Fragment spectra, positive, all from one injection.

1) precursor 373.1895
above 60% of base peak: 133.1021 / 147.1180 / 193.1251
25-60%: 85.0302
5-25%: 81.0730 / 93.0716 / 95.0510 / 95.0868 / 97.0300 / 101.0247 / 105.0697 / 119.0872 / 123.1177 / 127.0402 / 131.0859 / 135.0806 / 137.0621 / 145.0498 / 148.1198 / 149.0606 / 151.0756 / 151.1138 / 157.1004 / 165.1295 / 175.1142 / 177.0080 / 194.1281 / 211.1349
Best ion formula, uncertain: C18H29O8+. This scan alone may not settle the call. Retention time: 4.0 min.
Fragment ions: 85.0302: C4H5O2+; 93.0716: C7H9+; 95.0510: C6H7O+; 95.0868: C7H11+; 97.0300: C5H5O2+; 101.0247: C4H5O3+; 105.0697: C8H9+; 119.0872: C9H11+; 123.1177: C9H15+; 127.0402: C6H7O3+; 131.0859: C10H11+; 133.1021: C10H13+; 135.0806: C9H11O+; 145.0498: C6H9O4+; 147.1180: C11H15+; 149.0606: C9H9O2+; 151.0756: C9H11O2+; 151.1138: C10H15O+; 157.1004: C12H13+; 165.1295: C11H17O+; 211.1349: C12H19O3+ (C6H10O5 lost)

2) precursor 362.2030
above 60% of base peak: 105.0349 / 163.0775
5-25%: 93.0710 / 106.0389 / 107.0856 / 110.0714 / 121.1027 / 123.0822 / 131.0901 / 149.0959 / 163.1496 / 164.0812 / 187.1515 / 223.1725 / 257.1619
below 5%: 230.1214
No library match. No formula scored well. By mass alone: 163.1496 C12H19+, 121.1027 C9H13+, 93.0710 C7H9+. Retention time: 4.0 min.

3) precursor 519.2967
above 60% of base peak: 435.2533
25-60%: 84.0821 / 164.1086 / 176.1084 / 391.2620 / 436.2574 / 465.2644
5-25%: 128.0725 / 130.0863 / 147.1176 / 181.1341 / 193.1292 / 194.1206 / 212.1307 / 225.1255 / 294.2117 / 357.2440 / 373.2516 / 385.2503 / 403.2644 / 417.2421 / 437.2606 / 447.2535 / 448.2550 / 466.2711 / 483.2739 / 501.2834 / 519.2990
Best ion formula, uncertain: C24H43N2O10+. This scan alone may not settle the call. Retention time: 4.1 min.
Fragment ions: 84.0821: C5H10N+; 128.0725: C6H10NO2+; 130.0863: C6H12NO2+; 147.1176: C11H15+; 164.1086: C10H14NO+; 176.1084: C11H14NO+; 181.1341: C10H17N2O+; 357.2440: C23H33O3+ (CH10N2O7 lost); 373.2516: C22H33N2O3+ (C2H10O7 lost); 385.2503: C23H33N2O3+ (CH10O7 lost); 391.2620: C22H35N2O4+ (C2H8O6 lost); 403.2644: C23H35N2O4+ (CH8O6 lost); 435.2533: C23H35N2O6+ (CH8O4 lost); 447.2535: C24H35N2O6+ (H8O4 lost); 465.2644: C24H37N2O7+ (3 H2O lost); 466.2711: C21H40NO10+ (C3H3N lost); 483.2739: C24H39N2O8+ (2 H2O lost); 501.2834: C24H41N2O9+ (H2O lost)

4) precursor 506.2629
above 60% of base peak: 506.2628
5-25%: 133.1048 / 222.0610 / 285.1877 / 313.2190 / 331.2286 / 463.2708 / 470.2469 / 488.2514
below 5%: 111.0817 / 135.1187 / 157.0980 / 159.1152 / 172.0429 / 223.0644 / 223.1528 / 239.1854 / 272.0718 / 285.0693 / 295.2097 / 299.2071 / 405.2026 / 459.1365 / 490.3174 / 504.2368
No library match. No formula scored well. Precursor loses H2O to 488.2514. By mass alone: 135.1187 C10H15+. Retention time: 4.1 min.

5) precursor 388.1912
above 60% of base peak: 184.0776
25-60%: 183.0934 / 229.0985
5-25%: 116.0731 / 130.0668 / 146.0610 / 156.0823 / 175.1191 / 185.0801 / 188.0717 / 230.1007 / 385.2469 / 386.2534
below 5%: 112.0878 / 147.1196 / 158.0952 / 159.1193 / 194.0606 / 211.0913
C20H26N3O5+; most likely C20H25N3O5 as [M+H]+. No structure assigned. This scan alone may not settle the call. Retention time: 4.2 min.
Fragment ions: 112.0878: C5H10N3+; 130.0668: C9H8N+; 146.0610: C9H8NO+; 156.0823: C11H10N+; 158.0952: C11H12N+; 183.0934: C12H11N2+; 184.0776: C12H10NO+; 188.0717: C11H10NO2+; 194.0606: C13H8NO+ (C7H18N2O4 lost); 229.0985: C13H13N2O2+ (C7H13NO3 lost)

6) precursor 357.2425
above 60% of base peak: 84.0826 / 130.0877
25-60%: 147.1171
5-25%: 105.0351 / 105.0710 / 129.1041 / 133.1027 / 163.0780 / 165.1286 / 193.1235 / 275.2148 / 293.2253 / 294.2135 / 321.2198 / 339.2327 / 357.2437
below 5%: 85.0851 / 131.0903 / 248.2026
C18H33N2O5+; most likely C18H32N2O5 as [M+H]+. No structure assigned. This scan alone may not settle the call. Retention time: 4.2 min.
Fragment ions: 84.0826: C5H10N+; 105.0351: C7H5O+; 105.0710: C8H9+; 129.1041: C6H13N2O+; 130.0877: C6H12NO2+; 133.1027: C10H13+; 147.1171: C11H15+; 165.1286: C11H17O+ (C7H16N2O4 lost); 193.1235: C12H17O2+ (C6H16N2O3 lost); 248.2026: C16H26NO+ (C2H7NO4 lost); 275.2148: C17H27N2O+ (CH6O4 lost); 293.2253: C17H29N2O2+ (CH2O2 + H2O lost); 321.2198: C18H29N2O3+ (2 H2O lost)

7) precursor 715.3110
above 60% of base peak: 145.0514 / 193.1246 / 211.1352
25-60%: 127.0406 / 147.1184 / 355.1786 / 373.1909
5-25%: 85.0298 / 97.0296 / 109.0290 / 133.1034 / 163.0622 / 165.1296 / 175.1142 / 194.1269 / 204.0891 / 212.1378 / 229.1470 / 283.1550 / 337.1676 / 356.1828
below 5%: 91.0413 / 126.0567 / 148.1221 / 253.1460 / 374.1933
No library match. No formula scored well. By mass alone: 165.1296 C11H17O+, 85.0298 C4H5O2+. Retention time: 4.3 min.

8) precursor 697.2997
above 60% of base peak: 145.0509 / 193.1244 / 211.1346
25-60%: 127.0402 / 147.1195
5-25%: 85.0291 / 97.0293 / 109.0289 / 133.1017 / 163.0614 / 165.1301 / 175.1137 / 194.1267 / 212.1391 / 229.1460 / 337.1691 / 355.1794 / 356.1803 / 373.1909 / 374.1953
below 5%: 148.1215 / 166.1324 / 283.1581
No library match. No formula scored well. Precursor loses C12H20O10 to 373.1909. By mass alone: 85.0291 C4H5O2+. Retention time: 4.3 min.

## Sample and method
Source: Homo sapiens
Mass spectrometer: maXis
Preparation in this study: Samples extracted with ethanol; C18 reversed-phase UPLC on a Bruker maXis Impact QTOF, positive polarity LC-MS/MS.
Clinical group: healthy late preterm infant
Material: feces
Method: C18 RP-UPLC maXis Impact positive mode
